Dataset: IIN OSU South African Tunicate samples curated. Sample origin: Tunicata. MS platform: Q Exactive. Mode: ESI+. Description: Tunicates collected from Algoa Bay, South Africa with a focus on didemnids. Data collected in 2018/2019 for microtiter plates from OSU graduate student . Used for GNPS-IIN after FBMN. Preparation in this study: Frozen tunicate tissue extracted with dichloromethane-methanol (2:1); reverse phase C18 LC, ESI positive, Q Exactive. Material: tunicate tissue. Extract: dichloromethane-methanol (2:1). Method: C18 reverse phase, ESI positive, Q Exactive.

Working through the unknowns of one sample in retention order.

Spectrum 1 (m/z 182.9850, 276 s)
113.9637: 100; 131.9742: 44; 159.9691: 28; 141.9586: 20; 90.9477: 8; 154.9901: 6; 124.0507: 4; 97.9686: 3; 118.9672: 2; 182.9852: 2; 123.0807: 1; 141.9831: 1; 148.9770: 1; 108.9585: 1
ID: Likely inorganic or metal-containing ion. (p = 0.80)

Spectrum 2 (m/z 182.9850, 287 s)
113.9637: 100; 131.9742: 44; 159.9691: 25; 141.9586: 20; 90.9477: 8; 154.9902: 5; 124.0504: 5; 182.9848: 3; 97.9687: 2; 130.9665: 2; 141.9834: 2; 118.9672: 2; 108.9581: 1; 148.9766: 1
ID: Likely inorganic or metal-containing ion. (p = 0.80)

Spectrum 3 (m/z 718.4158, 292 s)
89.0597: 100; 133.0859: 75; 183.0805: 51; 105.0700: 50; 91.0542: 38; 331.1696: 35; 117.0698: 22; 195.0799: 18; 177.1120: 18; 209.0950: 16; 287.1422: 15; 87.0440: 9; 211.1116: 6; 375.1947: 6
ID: Low-mass fragments fit 133.0859 C6H13O3+, 117.0698 C9H9+, 105.0700 C8H9+, 91.0542 C7H7+, 89.0597 C4H9O2+, 87.0440 C4H7O2+. Possible markers: 133.0859 (polyethylene glycol unit), 91.0542 (benzyl or tropylium), 89.0597 (polyethylene glycol unit).

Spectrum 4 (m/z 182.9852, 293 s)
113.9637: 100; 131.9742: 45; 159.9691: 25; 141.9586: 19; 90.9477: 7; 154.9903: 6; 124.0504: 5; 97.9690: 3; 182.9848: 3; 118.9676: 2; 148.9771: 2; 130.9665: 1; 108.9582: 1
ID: Likely inorganic or metal-containing ion. (p = 0.80)

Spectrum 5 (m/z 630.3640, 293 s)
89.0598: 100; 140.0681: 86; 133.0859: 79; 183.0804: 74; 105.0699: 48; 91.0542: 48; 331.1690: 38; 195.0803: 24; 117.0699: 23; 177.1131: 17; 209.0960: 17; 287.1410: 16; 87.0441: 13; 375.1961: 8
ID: Low-mass fragments fit 133.0859 C6H13O3+, 117.0699 C9H9+, 105.0699 C8H9+, 91.0542 C7H7+, 89.0598 C4H9O2+, 87.0441 C4H7O2+. Possible markers: 133.0859 (polyethylene glycol unit), 91.0542 (benzyl or tropylium), 89.0598 (polyethylene glycol unit).

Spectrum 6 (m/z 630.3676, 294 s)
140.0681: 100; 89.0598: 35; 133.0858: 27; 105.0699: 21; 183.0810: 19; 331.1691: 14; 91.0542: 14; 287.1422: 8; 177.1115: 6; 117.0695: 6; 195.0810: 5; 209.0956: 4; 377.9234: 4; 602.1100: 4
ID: Low-mass fragments fit 133.0858 C6H13O3+, 117.0695 C9H9+, 105.0699 C8H9+, 91.0542 C7H7+, 89.0598 C4H9O2+. Possible markers: 133.0858 (polyethylene glycol unit), 89.0598 (polyethylene glycol unit).

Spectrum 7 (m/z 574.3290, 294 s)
313.2734: 100 <C19H37O3+>; 239.2371: 25 <C16H31O+>; 95.0854: 14 <C7H11+>; 331.2838: 13 <C19H39O4+>; 109.1013: 9 <C8H13+>; 97.1013: 8 <C7H13+>; 85.1012: 8 <C6H13+>; 81.0699: 7 <C6H9+>; 123.1167: 6 <C9H15+>; 83.0856: 6 <C6H11+>; 257.2476: 5 <C16H33O2+>; 137.1320: 3; 191.0001: 2; 127.0390: 2
ID: Tentatively the lipid SQMG 16:0 (C25H48O11S, [M+NH4]+). (p = 0.59)

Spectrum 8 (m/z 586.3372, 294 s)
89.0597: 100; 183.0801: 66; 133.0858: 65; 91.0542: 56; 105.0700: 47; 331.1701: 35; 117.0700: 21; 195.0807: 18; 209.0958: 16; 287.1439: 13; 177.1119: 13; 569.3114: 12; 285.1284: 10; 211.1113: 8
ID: Mass differences fit NH3 to 569.3114. Low-mass fragments fit 133.0858 C6H13O3+, 117.0700 C9H9+, 105.0700 C8H9+, 91.0542 C7H7+, 89.0597 C4H9O2+. Possible markers: 133.0858 (polyethylene glycol unit), 91.0542 (benzyl or tropylium), 89.0597 (polyethylene glycol unit).

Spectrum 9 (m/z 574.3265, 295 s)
313.2735: 100 <C19H37O3+>; 239.2370: 26 <C16H31O+>; 331.2834: 13 <C19H39O4+>; 95.0856: 12 <C7H11+>; 257.2478: 7 <C16H33O2+>; 85.1013: 7 <C6H13+>; 81.0701: 6 <C6H9+>; 123.1167: 6 <C9H15+>; 83.0858: 6 <C6H11+>; 109.1012: 5 <C8H13+>; 97.1011: 4; 137.1324: 4; 127.0393: 2; 111.1173: 2
ID: Tentatively the lipid SQMG 16:0 (C25H48O11S, [M+NH4]+). (p = 0.59)

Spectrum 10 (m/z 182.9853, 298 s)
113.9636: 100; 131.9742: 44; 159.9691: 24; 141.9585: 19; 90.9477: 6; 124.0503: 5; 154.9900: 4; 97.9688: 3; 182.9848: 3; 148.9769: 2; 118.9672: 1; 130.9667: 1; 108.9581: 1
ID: Likely inorganic or metal-containing ion. (p = 0.80)

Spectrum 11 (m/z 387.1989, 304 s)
387.1989: 100 <precursor>; 297.1669: 36 <C14H26NaO5+ (loss of C3H6O3)>; 357.1888: 14 <C16H30NaO7+ (loss of CH2O)>; 327.1773: 13 <C15H28NaO6+ (loss of C2H4O2)>; 185.1535: 4 <C11H21O2+>; 87.9770: 4; 83.0857: 3 <C6H11+>; 173.9878: 2; 216.0000: 2; 266.7908: 2; 360.8763: 1
ID: Tentative composition C17H32NaO8+. (p = 0.63)

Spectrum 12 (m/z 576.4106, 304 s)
89.0598: 100 <C4H9O2+>; 133.0858: 73 <C6H13O3+>; 277.2161: 52 <C18H29O2+>; 233.1902: 37 <C16H25O+>; 559.3842: 34 <C30H55O9+ (loss of NH3)>; 121.0648: 30 <C8H9O+>; 165.0907: 26 <C10H13O2+>; 177.1123: 21 <C8H17O4+>; 447.2581: 19 <C22H39O9+>; 147.0803: 15 <C10H11O+>; 576.4161: 11 <precursor>; 87.0440: 10 <C4H7O2+>; 321.2425: 10; 209.1168: 8 <C12H17O3+>
ID: [M+NH4]+ of C30H54O9; best candidate, uncertain: Anapoe-X-114, CC(C)(C)CC(C)(C)c1ccc(OCCOCCOCCOCCOCCOCCOCCOCCO)cc1. (p = 0.53).
Ranked candidates for C30H54O9 [M+NH4]+: Anapoe-X-114, CC(C)(C)CC(C)(C)c1ccc(OCCOCCOCCOCCOCCOCCOCCOCCO)cc1 (0.53); CCCCCCCCc1ccc(OCCOCCOCCOCCOCCOCCOCCOCCO)cc1 (0.11); something else (0.36)

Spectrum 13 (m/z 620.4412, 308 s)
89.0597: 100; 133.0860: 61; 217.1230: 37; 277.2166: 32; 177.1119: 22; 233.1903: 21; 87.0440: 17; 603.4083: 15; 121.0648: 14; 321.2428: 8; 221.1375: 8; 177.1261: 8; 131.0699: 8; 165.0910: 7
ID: Low-mass fragments fit 133.0860 C6H13O3+, 121.0648 C8H9O+, 89.0597 C4H9O2+, 87.0440 C4H7O2+. Possible markers: 133.0860 (polyethylene glycol unit), 89.0597 (polyethylene glycol unit).

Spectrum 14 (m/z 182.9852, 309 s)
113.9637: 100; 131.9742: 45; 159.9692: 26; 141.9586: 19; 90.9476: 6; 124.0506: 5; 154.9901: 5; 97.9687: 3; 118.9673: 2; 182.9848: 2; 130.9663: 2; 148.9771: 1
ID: Likely inorganic or metal-containing ion. (p = 0.80)

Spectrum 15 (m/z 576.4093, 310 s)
89.0598: 100 <C4H9O2+>; 133.0859: 77 <C6H13O3+>; 277.2160: 44 <C18H29O2+>; 233.1899: 27 <C16H25O+>; 559.3820: 19 <C30H55O9+ (loss of NH3)>; 177.1118: 18 <C8H17O4+>; 121.0647: 17 <C8H9O+>; 165.0911: 17 <C10H13O2+>; 87.0441: 12 <C4H7O2+>; 147.0806: 11 <C10H11O+>; 447.2578: 9 <C22H39O9+>; 576.4089: 7 <precursor>; 191.1068: 7 <C12H15O2+>; 131.0706: 7 <C6H11O3+>
ID: [M+NH4]+ of C30H54O9; best candidate, uncertain: Anapoe-X-114, CC(C)(C)CC(C)(C)c1ccc(OCCOCCOCCOCCOCCOCCOCCOCCO)cc1. (p = 0.52).
Ranked candidates for C30H54O9 [M+NH4]+: Anapoe-X-114, CC(C)(C)CC(C)(C)c1ccc(OCCOCCOCCOCCOCCOCCOCCOCCO)cc1 (0.52); CCCCCCCCc1ccc(OCCOCCOCCOCCOCCOCCOCCOCCO)cc1 (0.11); something else (0.37)

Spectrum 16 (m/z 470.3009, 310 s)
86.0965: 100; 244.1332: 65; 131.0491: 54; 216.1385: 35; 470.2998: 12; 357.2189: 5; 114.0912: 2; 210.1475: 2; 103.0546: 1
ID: Low-mass fragments fit 86.0965 C5H12N+. Possible markers: 86.0965 (leucine or isoleucine immonium). Ranked ion formulas (unconfirmed): C27H40N3O4+ (score 0.48, explains 96%).

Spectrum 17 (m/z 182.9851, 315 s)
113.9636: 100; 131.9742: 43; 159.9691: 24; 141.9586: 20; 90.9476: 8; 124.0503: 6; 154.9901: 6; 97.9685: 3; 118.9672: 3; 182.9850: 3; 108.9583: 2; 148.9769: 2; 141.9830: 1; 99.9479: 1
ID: Likely inorganic or metal-containing ion. (p = 0.80)

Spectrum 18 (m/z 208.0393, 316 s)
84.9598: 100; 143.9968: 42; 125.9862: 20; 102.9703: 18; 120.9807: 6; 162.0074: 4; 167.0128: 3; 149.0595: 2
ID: Likely calcium adduct ion: CaC7H10N3O2+. (p = 0.80)

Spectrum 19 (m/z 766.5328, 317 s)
89.0598: 100 <C4H9O2+>; 133.0859: 67 <C6H13O3+>; 247.2060: 37 <C17H27O+>; 291.2319: 33 <C19H31O2+>; 87.0441: 31 <C4H7O2+>; 177.1125: 22 <C8H17O4+>; 121.0646: 14 <C8H9O+>; 165.0911: 10 <C10H13O2+>; 131.0701: 10 <C6H11O3+>; 749.5057: 10 <C39H73O13+ (loss of NH3)>; 147.0804: 9 <C10H11O+>; 766.5247: 7 <precursor>; 175.0969: 6 <C8H15O4+>; 149.0962: 6 <C10H13O+>
ID: Tentatively CCCCCCCCCc1ccc(OCCOCCOCCOCCOCCOCCOCCOCCOCCOCCOCCOCCO)cc1 or a related isomer (C39H72O13, [M+NH4]+). (p = 0.52).
Ranked candidates for C39H72O13 [M+NH4]+: CCCCCCCCCc1ccc(OCCOCCOCCOCCOCCOCCOCCOCCOCCOCCOCCOCCO)cc1 (0.33); CCCCCCC(C)(C)c1ccc(OCCOCCOCCOCCOCCOCCOCCOCCOCCOCCOCCOCCO)cc1 (0.04); something else (0.63)

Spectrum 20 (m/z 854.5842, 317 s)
89.0597: 100 <C4H9O2+>; 133.0858: 71 <C6H13O3+>; 87.0441: 40 <C4H7O2+>; 291.2312: 29 <C19H31O2+>; 247.2047: 27 <C17H27O+>; 85.1013: 22 <C6H13+>; 177.1121: 15 <C8H17O4+>; 131.0702: 15 <C6H11O3+>; 121.0648: 12 <C8H9O+>; 147.0801: 10 <C10H11O+>; 175.0963: 8 <C8H15O4+>; 163.1118: 6 <C11H15O+>; 854.5831: 6 <precursor>; 165.0905: 5 <C10H13O2+>
ID: Tentatively CCCCCCCCCc1ccc(OCCOCCOCCOCCOCCOCCOCCOCCOCCOCCOCCOCCOCCOCCO)cc1 or a related isomer (C43H80O15, [M+NH4]+). (p = 0.52).
Ranked candidates for C43H80O15 [M+NH4]+: CCCCCCCCCc1ccc(OCCOCCOCCOCCOCCOCCOCCOCCOCCOCCOCCOCCOCCOCCO)cc1 (0.33); CCC(C)CCC(CC)c1ccc(OCCOCCOCCOCCOCCOCCOCCOCCOCCOCCOCCOCCOCCOCCO)cc1 (0.06); CCCCCCC(C)(C)c1ccc(OCCOCCOCCOCCOCCOCCOCCOCCOCCOCCOCCOCCOCCOCCO)cc1 (0.04); something else (0.57)

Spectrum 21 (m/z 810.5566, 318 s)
89.0597: 100 <C4H9O2+>; 133.0859: 71 <C6H13O3+>; 87.0441: 32 <C4H7O2+>; 291.2318: 28 <C19H31O2+>; 247.2057: 27 <C17H27O+>; 177.1122: 19 <C8H17O4+>; 85.1013: 15 <C6H13+>; 131.0700: 11 <C6H11O3+>; 147.0805: 11 <C10H11O+>; 121.0647: 10 <C8H9O+>; 810.5607: 9 <precursor>; 149.0961: 7 <C10H13O+>; 163.1116: 7 <C11H15O+>; 165.0907: 6 <C10H13O2+>
ID: Tentatively CCCCCCCCCc1ccc(OCCOCCOCCOCCOCCOCCOCCOCCOCCOCCOCCOCCOCCO)cc1 or a related isomer (C41H76O14, [M+NH4]+). (p = 0.52).
Ranked candidates for C41H76O14 [M+NH4]+: CCCCCCCCCc1ccc(OCCOCCOCCOCCOCCOCCOCCOCCOCCOCCOCCOCCOCCO)cc1 (0.23); CCCCCCC(C)(C)c1ccc(OCCOCCOCCOCCOCCOCCOCCOCCOCCOCCOCCOCCOCCO)cc1 (0.05); CCC(C)CCC(CC)c1ccc(OCCOCCOCCOCCOCCOCCOCCOCCOCCOCCOCCOCCOCCO)cc1 (0.05); CCCCCC(C)(CC)c1ccc(OCCOCCOCCOCCOCCOCCOCCOCCOCCOCCOCCOCCOCCO)cc1 (0.03); something else (0.64)

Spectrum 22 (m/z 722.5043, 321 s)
89.0597: 100 <C4H9O2+>; 133.0859: 71 <C6H13O3+>; 291.2316: 34 <C19H31O2+>; 247.2056: 27 <C17H27O+>; 87.0441: 24 <C4H7O2+>; 177.1122: 21 <C8H17O4+>; 85.1012: 20 <C6H13+>; 121.0648: 15 <C8H9O+>; 131.0703: 11 <C6H11O3+>; 147.0803: 11 <C10H11O+>; 165.0910: 9 <C10H13O2+>; 705.4781: 8 <C37H69O12+ (loss of NH3)>; 722.5049: 7 <precursor>; 335.2584: 6 <C21H35O3+>
ID: Tentatively CCCCCCCCCc1ccc(OCCOCCOCCOCCOCCOCCOCCOCCOCCOCCOCCO)cc1 or a related isomer (C37H68O12, [M+NH4]+). (p = 0.52).
Ranked candidates for C37H68O12 [M+NH4]+: CCCCCCCCCc1ccc(OCCOCCOCCOCCOCCOCCOCCOCCOCCOCCOCCO)cc1 (0.37); CCCCCCC(C)(C)c1ccc(OCCOCCOCCOCCOCCOCCOCCOCCOCCOCCOCCO)cc1 (0.11); CCC(C)CCC(CC)c1ccc(OCCOCCOCCOCCOCCOCCOCCOCCOCCOCCOCCO)cc1 (0.06); something else (0.46)

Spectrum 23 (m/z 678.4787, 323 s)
89.0597: 100 <C4H9O2+>; 133.0859: 70 <C6H13O3+>; 291.2317: 35 <C19H31O2+>; 247.2056: 25 <C17H27O+>; 177.1122: 22 <C8H17O4+>; 87.0441: 20 <C4H7O2+>; 85.1013: 17 <C6H13+>; 121.0648: 17 <C8H9O+>; 165.0910: 12 <C10H13O2+>; 661.4511: 10 <C35H65O11+ (loss of NH3)>; 147.0804: 9 <C10H11O+>; 131.0703: 9 <C6H11O3+>; 678.4797: 7 <precursor>; 335.2584: 6 <C21H35O3+>
ID: Tentatively CCCCCCCCCc1ccc(OCCOCCOCCOCCOCCOCCOCCOCCOCCOCCO)cc1 or a related isomer (C35H64O11, [M+NH4]+). Likely class: Phenol ethers. (p = 0.52).
Ranked candidates for C35H64O11 [M+NH4]+: CCCCCCCCCc1ccc(OCCOCCOCCOCCOCCOCCOCCOCCOCCOCCO)cc1 (0.18); CCCCCCC(C)(C)c1ccc(OCCOCCOCCOCCOCCOCCOCCOCCOCCOCCO)cc1 (0.14); CC(C)CC(C)CC(C)c1ccc(OCCOCCOCCOCCOCCOCCOCCOCCOCCOCCO)cc1 (0.06); something else (0.62)

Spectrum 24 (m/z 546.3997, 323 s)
89.0598: 100; 133.0859: 71; 291.2318: 33 <C19H31O2+>; 121.0647: 31 <C8H9O+>; 529.3729: 29 <C29H53O8+ (loss of NH3)>; 247.2057: 26 <C17H27O+>; 403.2323: 25 <C20H35O8+>; 165.0910: 23 <C10H13O2+>; 177.1120: 21; 209.1170: 12 <C12H17O3+>; 147.0805: 10 <C10H11O+>; 335.2579: 9; 87.0442: 9 <C4H7O2+>; 546.4053: 6 <precursor>
ID: Tentatively CCCCCCCCCc1ccc(OCCOCCOCCOCCOCCOCCOCCO)cc1 or a related isomer (C29H52O8, [M+NH4]+). Likely class: Benzene and substituted derivatives. (p = 0.52).
Ranked candidates for C29H52O8 [M+NH4]+: CCCCCCCCCc1ccc(OCCOCCOCCOCCOCCOCCOCCO)cc1 (0.22); CCCCCCC(C)(C)c1ccc(OCCOCCOCCOCCOCCOCCOCCO)cc1 (0.18); something else (0.60)

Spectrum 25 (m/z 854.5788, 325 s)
89.0597: 100 <C4H9O2+>; 133.0858: 69 <C6H13O3+>; 87.0441: 36 <C4H7O2+>; 247.2045: 29; 291.2317: 27 <C19H31O2+>; 177.1120: 22 <C8H17O4+>; 147.0803: 20 <C10H11O+>; 121.0648: 18 <C8H9O+>; 85.1012: 16 <C6H13+>; 131.0704: 13 <C6H11O3+>; 149.0960: 13 <C10H13O+>; 289.2542: 8; 335.2590: 8 <C21H35O3+>; 175.0965: 7 <C8H15O4+>
ID: Tentatively CCCCCCCCCc1ccc(OCCOCCOCCOCCOCCOCCOCCOCCOCCOCCOCCOCCOCCOCCO)cc1 or a related isomer (C43H80O15, [M+NH4]+). (p = 0.52).
Ranked candidates for C43H80O15 [M+NH4]+: CCCCCCCCCc1ccc(OCCOCCOCCOCCOCCOCCOCCOCCOCCOCCOCCOCCOCCOCCO)cc1 (0.33); CCC(C)CCC(CC)c1ccc(OCCOCCOCCOCCOCCOCCOCCOCCOCCOCCOCCOCCOCCOCCO)cc1 (0.06); CCCCCCC(C)(C)c1ccc(OCCOCCOCCOCCOCCOCCOCCOCCOCCOCCOCCOCCOCCOCCO)cc1 (0.04); something else (0.57)

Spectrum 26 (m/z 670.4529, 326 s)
86.0965: 100 <C5H12N+>; 470.3012: 67 <C27H40N3O4+>; 244.1332: 56 <C15H18NO2+>; 269.1860: 36 <C14H25N2O3+>; 131.0490: 26 <C9H7O+>; 216.1385: 25 <C14H18NO+>; 357.2157: 7; 156.1019: 5 <C8H14NO2+>; 238.1440: 5 <C13H20NO3+>; 227.1755: 2; 142.0865: 2; 114.0915: 2; 216.1173: 1; 629.2973: 1
ID: Tentative composition C37H60N5O6+. (p = 0.53)

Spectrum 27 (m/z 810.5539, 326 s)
89.0598: 100 <C4H9O2+>; 133.0859: 71 <C6H13O3+>; 87.0441: 30 <C4H7O2+>; 291.2313: 25 <C19H31O2+>; 177.1123: 22 <C8H17O4+>; 247.2060: 20 <C17H27O+>; 121.0648: 17 <C8H9O+>; 85.1014: 16 <C6H13+>; 147.0805: 12 <C10H11O+>; 131.0699: 10 <C6H11O3+>; 149.0960: 9 <C10H13O+>; 165.0908: 7 <C10H13O2+>; 175.0963: 7 <C8H15O4+>; 163.1115: 6 <C11H15O+>
ID: Tentatively CCCCCCCCCc1ccc(OCCOCCOCCOCCOCCOCCOCCOCCOCCOCCOCCOCCOCCO)cc1 or a related isomer (C41H76O14, [M+NH4]+). (p = 0.52).
Ranked candidates for C41H76O14 [M+NH4]+: CCCCCCCCCc1ccc(OCCOCCOCCOCCOCCOCCOCCOCCOCCOCCOCCOCCOCCO)cc1 (0.23); CCCCCCC(C)(C)c1ccc(OCCOCCOCCOCCOCCOCCOCCOCCOCCOCCOCCOCCOCCO)cc1 (0.05); CCC(C)CCC(CC)c1ccc(OCCOCCOCCOCCOCCOCCOCCOCCOCCOCCOCCOCCOCCO)cc1 (0.05); CCCCCC(C)(CC)c1ccc(OCCOCCOCCOCCOCCOCCOCCOCCOCCOCCOCCOCCOCCO)cc1 (0.03); something else (0.64)

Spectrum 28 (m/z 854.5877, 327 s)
89.0598: 100 <C4H9O2+>; 133.0858: 60 <C6H13O3+>; 291.2317: 29 <C19H31O2+>; 87.0441: 27 <C4H7O2+>; 247.2060: 20 <C17H27O+>; 177.1121: 18 <C8H17O4+>; 121.0646: 14 <C8H9O+>; 85.1011: 13 <C6H13+>; 175.0966: 11 <C8H15O4+>; 131.0701: 11 <C6H11O3+>; 149.0962: 11 <C10H13O+>; 165.0915: 8 <C10H13O2+>; 147.0809: 7 <C10H11O+>; 703.8817: 7
ID: Tentatively CCCCCCCCCc1ccc(OCCOCCOCCOCCOCCOCCOCCOCCOCCOCCOCCOCCOCCOCCO)cc1 or a related isomer (C43H80O15, [M+NH4]+). (p = 0.52).
Ranked candidates for C43H80O15 [M+NH4]+: CCCCCCCCCc1ccc(OCCOCCOCCOCCOCCOCCOCCOCCOCCOCCOCCOCCOCCOCCO)cc1 (0.33); CCC(C)CCC(CC)c1ccc(OCCOCCOCCOCCOCCOCCOCCOCCOCCOCCOCCOCCOCCOCCO)cc1 (0.06); CCCCCCC(C)(C)c1ccc(OCCOCCOCCOCCOCCOCCOCCOCCOCCOCCOCCOCCOCCOCCO)cc1 (0.04); something else (0.57)

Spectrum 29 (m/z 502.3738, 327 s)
89.0597: 100; 133.0859: 74; 359.2063: 59 <C18H31O7+>; 121.0647: 52 <C8H9O+>; 165.0911: 51 <C10H13O2+>; 485.3467: 36 <C27H49O7+ (loss of NH3)>; 291.2314: 35; 247.2060: 28 <C17H27O+>; 177.1122: 19; 209.1176: 16 <C12H17O3+>; 87.0442: 11 <C4H7O2+>; 147.0802: 10 <C10H11O+>; 415.1848: 7; 85.1013: 7 <C6H13+>
ID: Tentatively CCCCCCCCCc1ccc(OCCOCCOCCOCCOCCOCCO)cc1 or a related isomer (C27H48O7, [M+NH4]+). Likely class: Benzene and substituted derivatives. (p = 0.51).
Ranked candidates for C27H48O7 [M+NH4]+: CCCCCCC(C)(C)c1ccc(OCCOCCOCCOCCOCCOCCO)cc1 (0.21); CCCCCCCCCc1ccc(OCCOCCOCCOCCOCCOCCO)cc1 (0.14); something else (0.65)
